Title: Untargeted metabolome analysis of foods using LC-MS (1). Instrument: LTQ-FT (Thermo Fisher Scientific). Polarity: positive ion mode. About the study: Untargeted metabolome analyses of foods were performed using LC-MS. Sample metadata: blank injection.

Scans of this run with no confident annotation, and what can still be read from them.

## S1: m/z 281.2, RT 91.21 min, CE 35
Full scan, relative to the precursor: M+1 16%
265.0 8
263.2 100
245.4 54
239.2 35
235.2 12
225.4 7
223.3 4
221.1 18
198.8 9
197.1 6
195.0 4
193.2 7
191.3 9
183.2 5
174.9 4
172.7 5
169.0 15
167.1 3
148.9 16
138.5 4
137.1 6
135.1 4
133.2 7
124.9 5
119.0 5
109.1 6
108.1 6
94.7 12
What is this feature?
Best ion formula, uncertain: C18H33O2+. The call may need more than this one scan.

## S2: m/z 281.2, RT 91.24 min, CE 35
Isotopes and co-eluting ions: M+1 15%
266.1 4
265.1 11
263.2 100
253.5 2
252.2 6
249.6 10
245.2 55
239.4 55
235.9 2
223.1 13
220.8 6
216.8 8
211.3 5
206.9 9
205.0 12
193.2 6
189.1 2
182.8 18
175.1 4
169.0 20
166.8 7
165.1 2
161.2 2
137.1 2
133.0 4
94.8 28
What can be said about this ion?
Best ion formula, uncertain: C18H33O2+. The call may need more than this one scan.

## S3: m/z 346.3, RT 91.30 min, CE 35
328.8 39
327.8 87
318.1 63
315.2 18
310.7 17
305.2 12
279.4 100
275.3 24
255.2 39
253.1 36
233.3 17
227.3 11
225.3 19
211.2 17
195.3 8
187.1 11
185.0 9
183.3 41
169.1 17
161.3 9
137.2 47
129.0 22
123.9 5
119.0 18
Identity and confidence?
Best ion formula, uncertain: C18H36NO5+. The call may need more than this one scan. The spectrum may be mixed.

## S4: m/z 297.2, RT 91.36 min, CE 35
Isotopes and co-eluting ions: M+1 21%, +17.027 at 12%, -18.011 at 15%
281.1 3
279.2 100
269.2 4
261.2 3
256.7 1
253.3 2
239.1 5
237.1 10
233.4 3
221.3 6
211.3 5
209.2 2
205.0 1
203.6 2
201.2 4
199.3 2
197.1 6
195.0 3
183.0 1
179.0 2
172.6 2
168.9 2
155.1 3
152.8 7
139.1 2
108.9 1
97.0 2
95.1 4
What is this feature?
Ion formula C18H33O3+; adduct and structure open. This scan alone may not settle the call.

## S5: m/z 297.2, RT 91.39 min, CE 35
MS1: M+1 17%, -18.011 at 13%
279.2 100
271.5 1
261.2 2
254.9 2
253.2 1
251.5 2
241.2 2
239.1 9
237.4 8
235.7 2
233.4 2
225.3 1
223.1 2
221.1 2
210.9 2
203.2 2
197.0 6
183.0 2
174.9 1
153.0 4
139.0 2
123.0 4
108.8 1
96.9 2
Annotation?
Ion formula C18H33O3+; adduct and structure open. This scan alone may not settle the call.

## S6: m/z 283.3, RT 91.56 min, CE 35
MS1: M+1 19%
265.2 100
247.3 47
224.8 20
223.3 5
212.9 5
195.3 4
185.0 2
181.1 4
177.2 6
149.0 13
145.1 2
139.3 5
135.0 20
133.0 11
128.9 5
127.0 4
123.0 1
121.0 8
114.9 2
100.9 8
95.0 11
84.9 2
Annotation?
Best ion formula, uncertain: C18H35O2+. The call may need more than this one scan.

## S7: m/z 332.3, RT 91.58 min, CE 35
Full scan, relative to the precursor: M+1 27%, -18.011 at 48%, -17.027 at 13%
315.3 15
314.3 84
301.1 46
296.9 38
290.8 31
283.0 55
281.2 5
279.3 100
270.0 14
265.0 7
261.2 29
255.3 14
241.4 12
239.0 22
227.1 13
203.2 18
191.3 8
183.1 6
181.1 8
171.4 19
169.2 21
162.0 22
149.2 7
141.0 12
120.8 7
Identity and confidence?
Best ion formula, uncertain: C18H38NO4+. The call may need more than this one scan.

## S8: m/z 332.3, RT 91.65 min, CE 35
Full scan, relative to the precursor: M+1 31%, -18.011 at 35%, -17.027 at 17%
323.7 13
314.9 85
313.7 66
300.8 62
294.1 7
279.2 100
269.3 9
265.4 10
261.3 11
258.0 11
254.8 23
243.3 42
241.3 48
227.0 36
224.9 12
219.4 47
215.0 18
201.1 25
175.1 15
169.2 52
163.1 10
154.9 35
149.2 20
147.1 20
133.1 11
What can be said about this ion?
Best ion formula, uncertain: C18H38NO4+. The call may need more than this one scan.

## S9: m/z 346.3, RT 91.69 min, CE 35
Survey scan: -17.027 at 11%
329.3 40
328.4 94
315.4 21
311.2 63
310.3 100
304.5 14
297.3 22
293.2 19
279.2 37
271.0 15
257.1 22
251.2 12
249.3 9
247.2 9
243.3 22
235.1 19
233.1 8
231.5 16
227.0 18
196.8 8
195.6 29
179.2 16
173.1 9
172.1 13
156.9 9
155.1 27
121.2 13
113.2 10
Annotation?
Best ion formula, uncertain: C18H36NO5+. The call may need more than this one scan.

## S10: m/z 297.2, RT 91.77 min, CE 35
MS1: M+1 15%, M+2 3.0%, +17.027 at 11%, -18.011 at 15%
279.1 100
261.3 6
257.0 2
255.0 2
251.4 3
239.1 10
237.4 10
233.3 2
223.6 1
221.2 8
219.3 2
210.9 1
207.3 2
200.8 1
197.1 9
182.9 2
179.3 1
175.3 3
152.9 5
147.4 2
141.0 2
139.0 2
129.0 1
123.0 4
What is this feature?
Best ion formula, uncertain: C18H33O3+. The call may need more than this one scan.

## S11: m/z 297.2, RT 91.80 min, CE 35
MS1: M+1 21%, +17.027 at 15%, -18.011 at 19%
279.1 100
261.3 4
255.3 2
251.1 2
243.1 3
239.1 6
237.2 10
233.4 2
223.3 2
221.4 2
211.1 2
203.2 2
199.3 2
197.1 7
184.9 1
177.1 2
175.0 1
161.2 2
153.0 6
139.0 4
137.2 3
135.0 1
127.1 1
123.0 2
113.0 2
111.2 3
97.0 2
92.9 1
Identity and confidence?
Best ion formula, uncertain: C18H33O3+. The call may need more than this one scan.

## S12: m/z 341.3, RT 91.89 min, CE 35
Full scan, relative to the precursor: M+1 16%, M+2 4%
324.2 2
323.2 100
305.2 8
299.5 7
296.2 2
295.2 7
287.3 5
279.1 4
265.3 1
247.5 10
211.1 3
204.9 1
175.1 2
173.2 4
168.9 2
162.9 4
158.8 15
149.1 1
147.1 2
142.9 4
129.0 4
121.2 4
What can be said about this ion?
Best ion formula, uncertain: C23H33O2+. The call may need more than this one scan.

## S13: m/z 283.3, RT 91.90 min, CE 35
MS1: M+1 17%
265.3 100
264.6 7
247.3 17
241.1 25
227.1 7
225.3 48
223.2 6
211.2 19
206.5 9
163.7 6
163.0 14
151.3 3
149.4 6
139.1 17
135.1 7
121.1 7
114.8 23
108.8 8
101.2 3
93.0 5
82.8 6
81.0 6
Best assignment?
Best ion formula, uncertain: C18H35O2+. The call may need more than this one scan.

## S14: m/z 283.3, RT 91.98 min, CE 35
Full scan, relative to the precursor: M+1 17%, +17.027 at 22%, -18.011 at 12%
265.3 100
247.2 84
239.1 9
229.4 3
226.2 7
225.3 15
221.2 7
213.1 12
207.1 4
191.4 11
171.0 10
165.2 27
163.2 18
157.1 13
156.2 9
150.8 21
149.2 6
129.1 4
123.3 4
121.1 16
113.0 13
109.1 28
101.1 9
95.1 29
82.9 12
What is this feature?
Best ion formula, uncertain: C18H35O2+. This scan alone may not settle the call.

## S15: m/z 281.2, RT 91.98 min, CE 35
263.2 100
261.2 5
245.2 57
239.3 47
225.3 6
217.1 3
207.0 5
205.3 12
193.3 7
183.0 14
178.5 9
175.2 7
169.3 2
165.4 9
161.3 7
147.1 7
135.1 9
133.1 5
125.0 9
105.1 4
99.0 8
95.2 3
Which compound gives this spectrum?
Best ion formula, uncertain: C18H33O2+. The call may need more than this one scan.

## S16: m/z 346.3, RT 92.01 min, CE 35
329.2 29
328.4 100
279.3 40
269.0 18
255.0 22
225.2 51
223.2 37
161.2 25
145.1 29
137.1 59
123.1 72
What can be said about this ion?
Best ion formula, uncertain: C18H36NO5+. The call may need more than this one scan. The spectrum may be mixed.

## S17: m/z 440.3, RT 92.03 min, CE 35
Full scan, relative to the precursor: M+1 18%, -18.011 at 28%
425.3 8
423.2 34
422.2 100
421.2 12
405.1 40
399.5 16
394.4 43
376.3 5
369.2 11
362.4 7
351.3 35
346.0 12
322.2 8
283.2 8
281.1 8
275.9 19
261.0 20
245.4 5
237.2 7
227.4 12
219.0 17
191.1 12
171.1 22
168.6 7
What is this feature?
Best ion formula, uncertain: C20H42NO7S+. The call may need more than this one scan.

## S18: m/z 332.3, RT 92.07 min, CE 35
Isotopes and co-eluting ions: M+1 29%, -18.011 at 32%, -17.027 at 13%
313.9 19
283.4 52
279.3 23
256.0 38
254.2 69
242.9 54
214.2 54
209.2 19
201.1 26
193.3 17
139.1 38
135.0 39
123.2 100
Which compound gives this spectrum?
Best ion formula, uncertain: C18H38NO4+. The call may need more than this one scan.

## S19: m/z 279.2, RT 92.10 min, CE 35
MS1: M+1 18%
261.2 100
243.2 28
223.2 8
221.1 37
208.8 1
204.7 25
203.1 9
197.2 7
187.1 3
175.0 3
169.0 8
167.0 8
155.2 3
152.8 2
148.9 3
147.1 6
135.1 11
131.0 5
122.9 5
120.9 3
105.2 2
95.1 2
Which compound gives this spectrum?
Best ion formula, uncertain: C18H31O2+. The call may need more than this one scan.
